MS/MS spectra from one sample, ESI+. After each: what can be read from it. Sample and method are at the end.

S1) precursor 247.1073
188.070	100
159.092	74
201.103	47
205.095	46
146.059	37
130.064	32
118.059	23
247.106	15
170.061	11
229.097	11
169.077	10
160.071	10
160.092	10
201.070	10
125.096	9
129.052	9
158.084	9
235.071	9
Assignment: The ion is C13H15N2O3+. This ion alone may not settle the call. Eluted at 3.2 min.

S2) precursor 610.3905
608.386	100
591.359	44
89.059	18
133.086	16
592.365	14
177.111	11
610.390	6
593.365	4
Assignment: Likely HO-PEG13-OH, OCCOCCOCCOCCOCCOCCOCCOCCOCCOCCOCCOCCOCCO (C26H54O14, [M+NH4]+). What was isolated is the M+2 isotope of that ion. Confidence 0.76. Eluted at 3.2 min.

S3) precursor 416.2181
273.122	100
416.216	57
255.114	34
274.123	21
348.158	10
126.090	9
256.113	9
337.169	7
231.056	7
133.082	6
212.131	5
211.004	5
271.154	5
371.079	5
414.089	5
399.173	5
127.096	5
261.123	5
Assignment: Tentative composition C22H30N3O5+. Confidence 0.57. Eluted at 3.2 min.
Peaks:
  126.090 = C7H12NO+
  261.123 = C14H17N2O3+
  271.154 = C14H23O5+
  273.122 = C15H17N2O3+
  416.216 = C22H30N3O5+ (precursor)

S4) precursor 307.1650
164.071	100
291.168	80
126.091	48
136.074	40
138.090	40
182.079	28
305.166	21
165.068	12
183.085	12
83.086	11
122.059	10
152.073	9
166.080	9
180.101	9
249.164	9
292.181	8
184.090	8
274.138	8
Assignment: Tentative composition C16H23N2O4+. This scan alone may not settle the call. Eluted at 3.3 min.

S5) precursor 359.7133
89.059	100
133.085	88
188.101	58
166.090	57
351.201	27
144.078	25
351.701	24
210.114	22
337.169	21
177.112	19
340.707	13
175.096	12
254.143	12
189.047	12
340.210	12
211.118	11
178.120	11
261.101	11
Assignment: Low-mass fragments fit 89.059 C4H9O2+. Often a marker: 89.059 (polyethylene glycol unit); isomers are possible. No confident formula. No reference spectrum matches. Eluted at 3.3 min.

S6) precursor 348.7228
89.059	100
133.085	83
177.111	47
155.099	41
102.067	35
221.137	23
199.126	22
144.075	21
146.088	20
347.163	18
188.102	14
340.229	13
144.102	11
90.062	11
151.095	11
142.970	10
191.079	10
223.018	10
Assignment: Low-mass fragments fit 144.102 C7H14NO2+, 89.059 C4H9O2+. Often a marker: 89.059 (polyethylene glycol unit); isomers are possible. No confident formula. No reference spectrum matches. Eluted at 3.3 min.

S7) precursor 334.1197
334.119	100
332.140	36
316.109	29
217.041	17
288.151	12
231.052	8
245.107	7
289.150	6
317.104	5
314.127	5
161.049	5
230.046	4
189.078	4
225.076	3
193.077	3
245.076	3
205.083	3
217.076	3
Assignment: Likely formula C16H16FN3O4 ([M+H]+, ion C16H17FN3O4+). Class: Quinolines and derivatives. Confidence 0.77. Eluted at 3.4 min.
Ranked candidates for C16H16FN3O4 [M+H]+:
  CCn1cc(C(=O)O)c(=O)c2cc(F)c(N3CCNC(=O)C3)cc21, p=0.26
  O=CNCCNc1cc2c(cc1F)c(=O)c(C(=O)O)cn2C1CC1 (in silico), p=0.11
  none of these, p=0.63
Peaks:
  193.077 = C10H10FN2O+
  217.041 = C11H6FN2O2+
  231.052 = C12H9NO4+•
  245.107 = C14H14FN2O+ (loss of C2H3NO3)
  316.109 = C16H15FN3O3+ (loss of H2O)
  334.119 = C16H17FN3O4+ (precursor)

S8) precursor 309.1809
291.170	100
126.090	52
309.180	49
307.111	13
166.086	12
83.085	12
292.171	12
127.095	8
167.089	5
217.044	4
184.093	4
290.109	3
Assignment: Tentative composition C16H25N2O4+. This scan alone may not settle the call. Confidence 0.88. Eluted at 3.4 min.
Peaks:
  83.085 = C6H11+
  126.090 = C7H12NO+
  166.086 = C9H12NO2+
  291.170 = C16H23N2O3+ (loss of H2O)
  309.180 = C16H25N2O4+ (precursor)

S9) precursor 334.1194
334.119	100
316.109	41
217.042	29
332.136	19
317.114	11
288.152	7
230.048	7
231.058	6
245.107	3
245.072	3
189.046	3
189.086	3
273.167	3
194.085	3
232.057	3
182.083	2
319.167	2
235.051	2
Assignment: Likely formula C16H16FN3O4 ([M+H]+, ion C16H17FN3O4+). Eluted at 3.4 min.

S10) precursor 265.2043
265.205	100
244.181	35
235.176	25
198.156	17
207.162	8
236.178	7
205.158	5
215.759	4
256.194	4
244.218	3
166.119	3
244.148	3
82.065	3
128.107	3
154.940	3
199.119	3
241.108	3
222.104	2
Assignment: Low-mass fragments fit 128.107 C7H14NO+, 82.065 C5H8N+. No confident formula. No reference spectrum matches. Eluted at 3.4 min.

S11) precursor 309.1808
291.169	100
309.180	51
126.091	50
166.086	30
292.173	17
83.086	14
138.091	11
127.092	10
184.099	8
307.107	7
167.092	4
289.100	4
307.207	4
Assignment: Tentative composition C16H25N2O4+. This scan alone may not settle the call. Confidence 0.88. Eluted at 3.4 min.
Peaks:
  83.086 = C6H11+
  126.091 = C7H12NO+
  138.091 = C8H12NO+
  166.086 = C9H12NO2+
  291.169 = C16H23N2O3+ (loss of H2O)
  309.180 = C16H25N2O4+ (precursor)

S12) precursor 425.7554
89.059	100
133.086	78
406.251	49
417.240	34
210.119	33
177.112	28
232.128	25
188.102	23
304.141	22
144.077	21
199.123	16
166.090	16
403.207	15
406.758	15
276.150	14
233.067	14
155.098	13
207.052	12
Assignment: Low-mass fragments fit 133.086 C6H13O3+, 89.059 C4H9O2+. Often a marker: 133.086 (polyethylene glycol unit), 89.059 (polyethylene glycol unit); isomers are possible. No confident formula. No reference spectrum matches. Eluted at 3.5 min.

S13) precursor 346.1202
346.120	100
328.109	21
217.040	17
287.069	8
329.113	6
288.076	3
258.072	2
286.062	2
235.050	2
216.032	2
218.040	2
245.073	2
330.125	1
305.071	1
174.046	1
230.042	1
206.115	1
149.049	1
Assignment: [M+H]+ of C17H16FN3O4; best candidate, uncertain: 3-oxociprofloxacin, O=C1CN(c2cc3c(cc2F)c(=O)c(C(=O)O)cn3C2CC2)CCN1. Class: Quinolines and derivatives. Confidence 0.69. Eluted at 3.5 min.
Ranked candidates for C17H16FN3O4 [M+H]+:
  3-oxociprofloxacin, O=C1CN(c2cc3c(cc2F)c(=O)c(C(=O)O)cn3C2CC2)CCN1, p=0.69
  none of these, p=0.31
Peaks:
  174.046 = C9H5FN3+
  217.040 = C11H6FN2O2+
  288.076 = C14H11FN3O3+ (loss of C3H6O)
  328.109 = C17H15FN3O3+ (loss of H2O)
  346.120 = C17H17FN3O4+ (precursor)

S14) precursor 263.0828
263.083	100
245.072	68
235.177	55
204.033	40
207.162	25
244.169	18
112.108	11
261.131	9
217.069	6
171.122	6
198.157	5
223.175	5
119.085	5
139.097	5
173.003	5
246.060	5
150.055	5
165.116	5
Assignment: The ion is C13H12FN2O3+. This scan alone may not settle the call. Eluted at 3.5 min.

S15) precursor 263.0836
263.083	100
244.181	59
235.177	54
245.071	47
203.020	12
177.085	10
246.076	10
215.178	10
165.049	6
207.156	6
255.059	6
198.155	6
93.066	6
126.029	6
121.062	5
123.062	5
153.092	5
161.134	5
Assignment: Mass differences fit H2O to 245.071. No confident formula. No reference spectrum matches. Eluted at 3.5 min.

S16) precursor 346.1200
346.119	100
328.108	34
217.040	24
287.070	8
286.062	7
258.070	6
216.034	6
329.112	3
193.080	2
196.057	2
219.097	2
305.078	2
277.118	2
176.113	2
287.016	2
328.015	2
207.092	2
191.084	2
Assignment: [M+H]+ of C17H16FN3O4; best candidate, uncertain: 3-oxociprofloxacin, O=C1CN(c2cc3c(cc2F)c(=O)c(C(=O)O)cn3C2CC2)CCN1. Class: Quinolines and derivatives. Confidence 0.67. Eluted at 3.5 min.
Ranked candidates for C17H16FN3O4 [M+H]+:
  3-oxociprofloxacin, O=C1CN(c2cc3c(cc2F)c(=O)c(C(=O)O)cn3C2CC2)CCN1, p=0.67
  none of these, p=0.33
Peaks:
  191.084 = C15H11+
  286.062 = C14H9FN3O3+ (loss of C3H8O)
  287.070 = C16H12FO4+ (loss of CH5N3)
  328.108 = C17H15FN3O3+ (loss of H2O)
  346.119 = C17H17FN3O4+ (precursor)

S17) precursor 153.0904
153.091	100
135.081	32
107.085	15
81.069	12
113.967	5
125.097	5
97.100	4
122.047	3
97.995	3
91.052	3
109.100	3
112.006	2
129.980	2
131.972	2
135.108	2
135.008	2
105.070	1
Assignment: Likely formula C9H12O2 ([M+H]+, ion C9H13O2+). Confidence 0.82. Eluted at 3.5 min.
Peaks:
  81.069 = C6H9+ (loss of C3H4O2)
  97.100 = C7H13+ (loss of C2O2)
  105.070 = C8H9+ (loss of CH4O2)
  107.085 = C8H11+ (loss of CH2O2)
  109.100 = C8H13+ (loss of CO2)
  125.097 = C8H13O+ (loss of CO)
  135.081 = C9H11O+ (loss of H2O)
  153.091 = C9H13O2+ (precursor)

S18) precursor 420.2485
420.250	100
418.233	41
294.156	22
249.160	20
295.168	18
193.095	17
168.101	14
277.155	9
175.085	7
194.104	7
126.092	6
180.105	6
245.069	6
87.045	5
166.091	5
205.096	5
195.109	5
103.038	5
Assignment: Tentative composition C22H34N3O5+. This scan alone may not settle the call. Confidence 0.73. Eluted at 3.5 min.
Peaks:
  103.038 = C4H7O3+
  168.101 = C9H14NO2+
  194.104 = C10H14N2O2+•
  205.096 = C11H13N2O2+
  249.160 = C14H21N2O2+
  277.155 = C15H21N2O3+
  294.156 = C15H22N2O4+•
  295.168 = C20H23O2+
  420.250 = C22H34N3O5+ (precursor)

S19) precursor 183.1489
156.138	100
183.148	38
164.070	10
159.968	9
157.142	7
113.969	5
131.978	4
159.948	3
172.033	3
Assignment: Likely formula C10H18N2O ([M+H]+, ion C10H19N2O+). This scan alone may not settle the call. Confidence 0.91. Eluted at 3.5 min.
Peaks:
  156.138 = C9H18NO+ (loss of HCN)
  183.148 = C10H19N2O+ (precursor)

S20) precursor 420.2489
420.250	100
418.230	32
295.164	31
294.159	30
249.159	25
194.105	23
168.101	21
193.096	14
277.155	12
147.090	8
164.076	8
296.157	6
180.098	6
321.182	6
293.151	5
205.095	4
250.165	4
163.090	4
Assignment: Tentative composition C22H34N3O5+. Eluted at 3.5 min.

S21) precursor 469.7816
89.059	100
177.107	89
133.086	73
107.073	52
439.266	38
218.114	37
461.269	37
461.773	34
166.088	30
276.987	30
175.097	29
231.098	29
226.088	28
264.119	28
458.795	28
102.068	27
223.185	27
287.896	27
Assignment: Low-mass fragments fit 133.086 C6H13O3+, 89.059 C4H9O2+. Often a marker: 133.086 (polyethylene glycol unit), 89.059 (polyethylene glycol unit); isomers are possible. No confident formula. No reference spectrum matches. Eluted at 3.6 min.

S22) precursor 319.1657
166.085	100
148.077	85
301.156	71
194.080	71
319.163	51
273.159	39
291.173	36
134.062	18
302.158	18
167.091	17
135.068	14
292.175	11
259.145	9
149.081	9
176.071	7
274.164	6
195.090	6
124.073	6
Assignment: Tentative composition C17H23N2O4+. This scan alone may not settle the call. Eluted at 3.6 min.

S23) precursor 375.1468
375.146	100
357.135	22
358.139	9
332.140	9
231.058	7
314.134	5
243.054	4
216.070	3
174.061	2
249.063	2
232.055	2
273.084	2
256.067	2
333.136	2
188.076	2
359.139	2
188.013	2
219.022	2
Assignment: Mass differences fit H2O to 357.135, HNCO to 332.140. No confident formula. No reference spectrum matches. Eluted at 3.6 min.

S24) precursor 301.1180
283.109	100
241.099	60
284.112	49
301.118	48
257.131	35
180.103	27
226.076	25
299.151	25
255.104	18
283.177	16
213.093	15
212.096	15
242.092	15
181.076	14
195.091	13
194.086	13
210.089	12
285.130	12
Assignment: Tentative composition C16H17N2O4+. Eluted at 3.6 min.

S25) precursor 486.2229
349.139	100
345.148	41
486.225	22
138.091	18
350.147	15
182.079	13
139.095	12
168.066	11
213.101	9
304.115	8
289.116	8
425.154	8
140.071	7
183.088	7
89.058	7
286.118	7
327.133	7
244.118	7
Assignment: Likely formula C25H31N3O7 ([M+H]+, ion C25H32N3O7+). This scan alone may not settle the call. Confidence 0.71. Eluted at 3.6 min.
Peaks:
  138.091 = C8H12NO+
  140.071 = C7H10NO2+
  168.066 = C8H10NO3+
  213.101 = C13H13N2O+
  244.118 = C11H18NO5+
  286.118 = C15H16N3O3+
  289.116 = C15H17N2O4+
  327.133 = C18H19N2O4+
  345.148 = C23H21O3+
  349.139 = C17H21N2O6+
  350.147 = C17H22N2O6+•
  486.225 = C25H32N3O7+ (precursor)

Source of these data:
Organism or sample type: Homo sapiens
Acquired on: maXis
Study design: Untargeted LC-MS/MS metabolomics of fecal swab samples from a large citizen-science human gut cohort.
Material: feces
Clinical group: unhealthy (not otherwise specified)
Extract: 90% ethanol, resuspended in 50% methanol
Title: AmericanGut3K dataset
Accession: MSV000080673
